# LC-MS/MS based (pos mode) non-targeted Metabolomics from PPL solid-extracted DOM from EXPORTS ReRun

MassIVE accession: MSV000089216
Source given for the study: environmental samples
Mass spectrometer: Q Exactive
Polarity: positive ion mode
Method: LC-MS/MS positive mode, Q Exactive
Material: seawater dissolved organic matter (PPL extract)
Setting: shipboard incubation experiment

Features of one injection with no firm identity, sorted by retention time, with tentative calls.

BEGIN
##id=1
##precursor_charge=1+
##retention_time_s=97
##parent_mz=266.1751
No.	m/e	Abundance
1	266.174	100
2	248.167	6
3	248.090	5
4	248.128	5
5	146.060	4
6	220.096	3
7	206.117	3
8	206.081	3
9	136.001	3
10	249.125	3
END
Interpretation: Best ion formula, uncertain: C15H24NO3+.

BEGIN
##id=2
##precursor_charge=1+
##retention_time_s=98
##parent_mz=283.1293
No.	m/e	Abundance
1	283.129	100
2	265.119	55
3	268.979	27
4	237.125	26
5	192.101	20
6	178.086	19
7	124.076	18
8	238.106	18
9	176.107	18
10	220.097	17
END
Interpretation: Best ion formula, uncertain: C13H19N2O5+.
Peak assignments: 283.129 C13H19N2O5+ (precursor) | 265.119 C13H17N2O4+ (H2O lost) | 237.125 C12H17N2O3+ (CH2O2 lost) | 220.097 C12H14NO3+ (CH5NO2 lost) | 178.086 C10H12NO2+ | 176.107 C11H14NO+ | 124.076 C7H10NO+

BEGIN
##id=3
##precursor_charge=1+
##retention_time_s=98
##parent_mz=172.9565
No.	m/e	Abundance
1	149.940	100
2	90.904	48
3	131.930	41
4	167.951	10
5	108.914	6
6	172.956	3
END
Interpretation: Reads as inorganic or metal-containing ion.

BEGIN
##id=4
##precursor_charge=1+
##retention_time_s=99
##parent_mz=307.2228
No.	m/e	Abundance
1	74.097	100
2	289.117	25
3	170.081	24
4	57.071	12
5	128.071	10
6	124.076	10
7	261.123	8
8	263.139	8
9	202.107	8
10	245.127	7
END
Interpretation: Fragments with one fitting formula: 74.097 C4H12N+.

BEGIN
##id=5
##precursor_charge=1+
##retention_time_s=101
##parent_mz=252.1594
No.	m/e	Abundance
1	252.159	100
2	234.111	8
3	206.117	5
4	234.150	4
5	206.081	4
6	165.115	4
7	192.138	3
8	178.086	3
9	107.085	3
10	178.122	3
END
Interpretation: Likely formula C14H21NO3 ([M+H]+, ion C14H22NO3+).
Peak assignments: 252.159 C14H22NO3+ (precursor) | 234.150 C14H20NO2+ (H2O lost) | 192.138 C12H18NO+ (C2H4O2 lost) | 165.115 C10H15NO+• | 107.085 C8H11+

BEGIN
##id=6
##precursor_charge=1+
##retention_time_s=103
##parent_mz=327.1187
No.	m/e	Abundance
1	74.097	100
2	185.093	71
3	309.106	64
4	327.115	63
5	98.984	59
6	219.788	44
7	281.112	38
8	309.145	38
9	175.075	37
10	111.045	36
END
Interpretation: Best ion formula, uncertain: C14H19N2O7+.
Peak assignments: 185.093 C8H13N2O3+ | 175.075 C11H11O2+ | 111.045 C6H7O2+ | 74.097 C4H12N+

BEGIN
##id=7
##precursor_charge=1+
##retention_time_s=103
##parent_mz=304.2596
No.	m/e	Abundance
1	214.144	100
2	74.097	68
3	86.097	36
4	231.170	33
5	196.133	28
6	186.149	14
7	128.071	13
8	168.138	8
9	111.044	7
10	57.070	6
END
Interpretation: Best ion formula, uncertain: C15H34N3O3+. This scan alone may not settle the call.
Peak assignments: 231.170 C11H23N2O3+ (C4H11N lost) | 186.149 C10H20NO2+ | 128.071 C6H10NO2+ | 111.044 C6H7O2+ | 86.097 C5H12N+ | 74.097 C4H12N+ | 57.070 C4H9+

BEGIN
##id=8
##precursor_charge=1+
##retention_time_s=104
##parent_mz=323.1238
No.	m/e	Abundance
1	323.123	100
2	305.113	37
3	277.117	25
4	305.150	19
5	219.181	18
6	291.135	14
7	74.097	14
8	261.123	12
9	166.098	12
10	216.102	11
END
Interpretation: Composition C15H19N2O6+; not identified further. This scan alone may not settle the call.

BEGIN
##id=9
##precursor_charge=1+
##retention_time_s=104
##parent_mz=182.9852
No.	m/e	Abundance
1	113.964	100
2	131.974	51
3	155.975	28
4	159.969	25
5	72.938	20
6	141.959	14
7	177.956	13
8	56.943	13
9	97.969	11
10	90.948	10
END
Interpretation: Reads as inorganic or metal-containing ion.

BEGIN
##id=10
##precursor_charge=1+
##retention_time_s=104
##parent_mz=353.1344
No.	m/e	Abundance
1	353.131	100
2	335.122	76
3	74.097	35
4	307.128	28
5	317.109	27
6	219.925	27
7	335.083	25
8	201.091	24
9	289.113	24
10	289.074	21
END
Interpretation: Fragments with one fitting formula: 74.097 C4H12N+.

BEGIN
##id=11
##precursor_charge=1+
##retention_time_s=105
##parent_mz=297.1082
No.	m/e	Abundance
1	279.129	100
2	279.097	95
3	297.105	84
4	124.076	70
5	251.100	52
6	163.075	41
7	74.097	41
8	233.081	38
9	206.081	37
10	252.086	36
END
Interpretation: Likely formula C13H16N2O6 ([M+H]+, ion C13H17N2O6+). This scan alone may not settle the call.
Peak assignments: 206.081 C11H12NO3+ (C2H5NO3 lost) | 124.076 C7H10NO+ | 74.097 C4H12N+

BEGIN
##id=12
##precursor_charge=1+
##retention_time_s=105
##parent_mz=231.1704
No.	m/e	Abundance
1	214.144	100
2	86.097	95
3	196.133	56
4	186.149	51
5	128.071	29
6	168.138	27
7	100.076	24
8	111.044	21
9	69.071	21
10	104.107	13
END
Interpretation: Likely formula C11H22N2O3 ([M+H]+, ion C11H23N2O3+). Class: Fatty Acyls.
Peak assignments: 214.144 C11H20NO3+ (NH3 lost) | 196.133 C11H18NO2+ (H2O + NH3 lost) | 186.149 C10H20NO2+ (CH3NO lost) | 168.138 C10H18NO+ (CH5NO2 lost) | 128.071 C6H10NO2+ | 111.044 C6H7O2+ | 104.107 C5H14NO+ | 100.076 C5H10NO+ | 86.097 C5H12N+ | 69.071 C5H9+
Structure candidates for C11H22N2O3 [M+H]+, most likely first: NC(=O)CCCCC(=O)NCCCCCO (in silico) (0.14) | something else (0.86)

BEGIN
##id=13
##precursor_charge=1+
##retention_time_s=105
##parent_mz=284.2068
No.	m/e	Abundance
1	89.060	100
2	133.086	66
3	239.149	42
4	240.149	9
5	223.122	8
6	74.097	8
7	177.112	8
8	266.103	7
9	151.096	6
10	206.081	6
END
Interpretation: Likely formula C12H26O6 ([M+NH4]+, ion C12H30NO6+).
Peak assignments: 239.149 C10H23O6+ (C2H7N lost) | 151.096 C6H15O4+ | 133.086 C6H13O3+ | 89.060 C4H9O2+

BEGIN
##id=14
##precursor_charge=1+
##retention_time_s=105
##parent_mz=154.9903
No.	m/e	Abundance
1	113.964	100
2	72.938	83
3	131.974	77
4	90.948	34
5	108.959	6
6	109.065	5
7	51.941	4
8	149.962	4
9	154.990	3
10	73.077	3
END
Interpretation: Reads as inorganic or metal-containing ion.

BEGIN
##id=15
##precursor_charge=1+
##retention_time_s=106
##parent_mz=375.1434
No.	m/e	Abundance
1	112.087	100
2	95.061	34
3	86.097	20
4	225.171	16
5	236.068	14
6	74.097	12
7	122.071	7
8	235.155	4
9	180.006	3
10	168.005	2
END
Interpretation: Fragments with one fitting formula: 112.087 C5H10N3+, 95.061 C5H7N2+, 86.097 C5H12N+, 74.097 C4H12N+.

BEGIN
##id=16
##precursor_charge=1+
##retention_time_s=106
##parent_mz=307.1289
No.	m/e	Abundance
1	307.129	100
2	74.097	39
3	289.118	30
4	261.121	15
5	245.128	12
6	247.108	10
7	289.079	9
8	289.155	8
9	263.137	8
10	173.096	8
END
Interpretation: Best ion formula, uncertain: C15H19N2O5+.
Peak assignments: 307.129 C15H19N2O5+ (precursor) | 247.108 C13H15N2O3+ (C2H4O2 lost) | 173.096 C12H13O+ | 74.097 C4H12N+

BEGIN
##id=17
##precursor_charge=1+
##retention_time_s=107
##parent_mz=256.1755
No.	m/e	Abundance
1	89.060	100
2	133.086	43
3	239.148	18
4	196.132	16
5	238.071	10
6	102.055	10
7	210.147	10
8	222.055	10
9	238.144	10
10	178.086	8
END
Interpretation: Tentatively pentaethylene glycol, OCCOCCOCCOCCOCCO (C10H22O6, [M+NH4]+). Class: Organooxygen compounds.
Peak assignments: 133.086 C6H13O3+ | 89.060 C4H9O2+
Structure candidates for C10H22O6 [M+NH4]+, most likely first: pentaethylene glycol, OCCOCCOCCOCCOCCO (0.56) | something else (0.44)

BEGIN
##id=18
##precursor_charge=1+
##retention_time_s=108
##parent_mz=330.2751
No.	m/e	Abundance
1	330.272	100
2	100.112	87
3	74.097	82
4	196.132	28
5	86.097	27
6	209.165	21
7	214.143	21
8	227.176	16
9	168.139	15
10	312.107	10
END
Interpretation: Fragments with one fitting formula: 168.139 C10H18NO+, 100.112 C6H14N+, 86.097 C5H12N+, 74.097 C4H12N+.

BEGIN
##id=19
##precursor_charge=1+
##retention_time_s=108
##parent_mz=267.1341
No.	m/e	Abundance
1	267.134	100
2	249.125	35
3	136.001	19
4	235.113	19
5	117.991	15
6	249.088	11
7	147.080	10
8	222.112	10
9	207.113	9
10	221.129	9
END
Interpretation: Best ion formula, uncertain: C13H19N2O4+.
Peak assignments: 267.134 C13H19N2O4+ (precursor) | 249.125 C13H17N2O3+ (H2O lost) | 222.112 C12H16NO3+ (CH3NO lost) | 221.129 C12H17N2O2+ (CH2O2 lost) | 207.113 C11H15N2O2+ (C2H4O2 lost) | 147.080 C10H11O+
Structure candidates for C13H18N2O4 [M+H]+, most likely first: COc1cc(OC)nc(C2CCCCC2C(=O)O)n1 (0.19) | something else (0.81)

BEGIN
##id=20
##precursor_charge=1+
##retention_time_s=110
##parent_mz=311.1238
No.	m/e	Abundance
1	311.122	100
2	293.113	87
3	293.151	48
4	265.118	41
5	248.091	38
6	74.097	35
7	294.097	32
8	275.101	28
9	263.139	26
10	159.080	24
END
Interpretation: Neutral losses: NH3 to 294.097, H2O to 293.113. Fragments with one fitting formula: 159.080 C11H11O+, 74.097 C4H12N+.

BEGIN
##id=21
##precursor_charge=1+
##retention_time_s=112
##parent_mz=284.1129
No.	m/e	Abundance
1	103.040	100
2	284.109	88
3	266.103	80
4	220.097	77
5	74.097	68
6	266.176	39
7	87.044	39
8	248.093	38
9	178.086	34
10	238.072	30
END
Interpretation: Likely formula C13H17NO6 ([M+H]+, ion C13H18NO6+).
Peak assignments: 266.103 C13H16NO5+ (H2O lost) | 248.093 C13H14NO4+ (2 H2O lost) | 238.072 C11H12NO5+ (C2H6O lost) | 220.097 C12H14NO3+ (CH2O2 + H2O lost) | 103.040 C4H7O3+ | 87.044 C4H7O2+ | 74.097 C4H12N+
Structure candidates for C13H17NO6 [M+H]+, most likely first: CC(O)C(NC(Cc1ccc(O)cc1)C(=O)O)C(=O)O (0.10) | COc1ncc(C)cc1CCC(O)(CC(=O)O)C(=O)O (0.06) | O=C(O)CCCNC(Cc1ccc(O)c(O)c1)C(=O)O (in silico) (0.05) | O=C(O)CCC(NCCc1ccc(O)c(O)c1)C(=O)O (in silico) (0.03) | something else (0.76)

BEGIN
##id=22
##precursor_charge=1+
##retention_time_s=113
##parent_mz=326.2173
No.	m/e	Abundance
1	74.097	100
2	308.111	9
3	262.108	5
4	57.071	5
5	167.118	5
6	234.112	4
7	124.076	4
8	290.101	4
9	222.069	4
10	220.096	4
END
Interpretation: Fragments with one fitting formula: 74.097 C4H12N+. Ranked ion formulas (unconfirmed): C14H32NO7+ (25% of fragment height).

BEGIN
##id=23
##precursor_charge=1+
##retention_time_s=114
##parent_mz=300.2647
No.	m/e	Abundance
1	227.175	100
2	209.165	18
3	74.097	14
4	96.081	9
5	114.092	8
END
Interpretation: Best ion formula, uncertain: C16H34N3O2+.
Peak assignments: 227.175 C12H23N2O2+ (C4H11N lost) | 114.092 C6H12NO+ | 96.081 C6H10N+ | 74.097 C4H12N+

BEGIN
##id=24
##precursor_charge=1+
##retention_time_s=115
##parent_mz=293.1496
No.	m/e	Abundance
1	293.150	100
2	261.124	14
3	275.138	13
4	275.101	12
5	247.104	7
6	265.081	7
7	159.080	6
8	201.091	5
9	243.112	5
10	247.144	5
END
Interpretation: Best ion formula, uncertain: C15H21N2O4+.
Peak assignments: 293.150 C15H21N2O4+ (precursor) | 261.124 C14H17N2O3+ (CH4O lost) | 247.144 C14H19N2O2+ (CH2O2 lost) | 159.080 C11H11O+

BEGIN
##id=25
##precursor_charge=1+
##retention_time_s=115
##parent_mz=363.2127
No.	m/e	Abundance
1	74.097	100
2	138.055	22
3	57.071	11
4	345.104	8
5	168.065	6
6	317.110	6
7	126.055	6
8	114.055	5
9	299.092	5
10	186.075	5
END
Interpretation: Fragments with one fitting formula: 138.055 C7H8NO2+, 126.055 C6H8NO2+, 114.055 C5H8NO2+, 74.097 C4H12N+. Ranked ion formulas (unconfirmed): C16H31N2O7+ (39% of fragment height).

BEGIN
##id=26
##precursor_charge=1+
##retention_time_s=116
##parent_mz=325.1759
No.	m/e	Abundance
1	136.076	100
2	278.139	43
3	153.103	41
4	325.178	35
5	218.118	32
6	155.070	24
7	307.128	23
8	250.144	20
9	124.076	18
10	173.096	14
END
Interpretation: Best ion formula, uncertain: C16H25N2O5+.
Peak assignments: 325.178 C16H25N2O5+ (precursor) | 278.139 C15H20NO4+ (CH5NO lost) | 250.144 C14H20NO3+ (C2H5NO2 lost) | 218.118 C13H16NO2+ | 173.096 C12H13O+ | 155.070 C8H11O3+ | 153.103 C8H13N2O+ | 136.076 C8H10NO+ | 124.076 C7H10NO+

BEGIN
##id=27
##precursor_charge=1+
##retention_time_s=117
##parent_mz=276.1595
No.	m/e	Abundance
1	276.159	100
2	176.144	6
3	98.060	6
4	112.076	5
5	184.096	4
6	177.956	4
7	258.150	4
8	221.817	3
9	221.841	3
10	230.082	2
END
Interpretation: Composition C16H22NO3+; not identified further.

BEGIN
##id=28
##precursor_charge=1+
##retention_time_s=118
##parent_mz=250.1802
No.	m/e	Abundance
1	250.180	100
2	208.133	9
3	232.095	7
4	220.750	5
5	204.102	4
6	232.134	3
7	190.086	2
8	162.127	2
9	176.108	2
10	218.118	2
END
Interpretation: Best ion formula, uncertain: C15H24NO2+.

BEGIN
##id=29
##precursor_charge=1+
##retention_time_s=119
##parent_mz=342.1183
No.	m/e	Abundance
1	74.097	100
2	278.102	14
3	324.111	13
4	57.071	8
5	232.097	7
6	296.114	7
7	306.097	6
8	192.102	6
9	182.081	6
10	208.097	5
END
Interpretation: Likely formula C15H19NO8 ([M+H]+, ion C15H20NO8+).
Peak assignments: 296.114 C14H18NO6+ (CH2O2 lost) | 232.097 C13H14NO3+ | 208.097 C11H14NO3+ | 192.102 C11H14NO2+ | 74.097 C4H12N+ | 57.071 C4H9+

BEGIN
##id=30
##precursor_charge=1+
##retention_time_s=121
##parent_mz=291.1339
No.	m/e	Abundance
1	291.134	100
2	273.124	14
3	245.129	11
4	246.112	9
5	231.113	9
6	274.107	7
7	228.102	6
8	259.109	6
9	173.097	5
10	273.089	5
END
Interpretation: Best ion formula, uncertain: C15H19N2O4+.
Peak assignments: 291.134 C15H19N2O4+ (precursor) | 274.107 C15H16NO4+ (NH3 lost) | 273.124 C15H17N2O3+ (H2O lost) | 259.109 C14H15N2O3+ (CH4O lost) | 245.129 C14H17N2O2+ (CH2O2 lost) | 231.113 C13H15N2O2+ (C2H4O2 lost) | 228.102 C14H14NO2+ (CH5NO2 lost) | 173.097 C12H13O+

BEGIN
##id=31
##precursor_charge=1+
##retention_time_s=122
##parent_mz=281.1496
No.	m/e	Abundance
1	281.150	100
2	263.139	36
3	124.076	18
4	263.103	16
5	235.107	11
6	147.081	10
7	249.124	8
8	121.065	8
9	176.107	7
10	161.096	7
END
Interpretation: Best ion formula, uncertain: C14H21N2O4+.
Peak assignments: 281.150 C14H21N2O4+ (precursor) | 263.139 C14H19N2O3+ (H2O lost) | 249.124 C13H17N2O3+ (CH4O lost) | 176.107 C11H14NO+ | 161.096 C11H13O+ | 147.081 C10H11O+ | 124.076 C7H10NO+ | 121.065 C8H9O+

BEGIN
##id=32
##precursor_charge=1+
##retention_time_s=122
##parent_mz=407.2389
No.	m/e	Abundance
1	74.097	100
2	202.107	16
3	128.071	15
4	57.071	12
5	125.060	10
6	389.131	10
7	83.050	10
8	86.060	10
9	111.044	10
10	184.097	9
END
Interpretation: Best ion formula, uncertain: C18H35N2O8+. Another ion of the same compound would help confirm this.
Peak assignments: 202.107 C9H16NO4+ | 184.097 C9H14NO3+ | 128.071 C6H10NO2+ | 125.060 C7H9O2+ | 111.044 C6H7O2+ | 86.060 C4H8NO+ | 83.050 C5H7O+ | 74.097 C4H12N+ | 57.071 C4H9+

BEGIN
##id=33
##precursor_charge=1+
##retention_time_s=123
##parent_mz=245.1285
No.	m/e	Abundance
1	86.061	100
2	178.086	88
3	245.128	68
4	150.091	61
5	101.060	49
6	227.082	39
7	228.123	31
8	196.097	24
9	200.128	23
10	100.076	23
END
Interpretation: Best ion formula, uncertain: C14H17N2O2+. This scan alone may not settle the call.
Peak assignments: 245.128 C14H17N2O2+ (precursor) | 178.086 C10H12NO2+ (C4H5N lost) | 150.091 C9H12NO+ (C5H5NO lost) | 101.060 C5H9O2+ | 100.076 C5H10NO+ | 86.061 C4H8NO+

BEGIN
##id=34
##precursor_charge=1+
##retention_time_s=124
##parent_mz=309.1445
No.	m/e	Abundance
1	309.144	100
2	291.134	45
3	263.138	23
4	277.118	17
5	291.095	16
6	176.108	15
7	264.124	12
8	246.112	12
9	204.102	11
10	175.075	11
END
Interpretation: Likely formula C15H20N2O5 ([M+H]+, ion C15H21N2O5+).
Peak assignments: 309.144 C15H21N2O5+ (precursor) | 277.118 C14H17N2O4+ (CH4O lost) | 264.124 C14H18NO4+ (CH3NO lost) | 246.112 C14H16NO3+ (CH5NO2 lost) | 204.102 C12H14NO2+ | 176.108 C11H14NO+ | 175.075 C11H11O2+
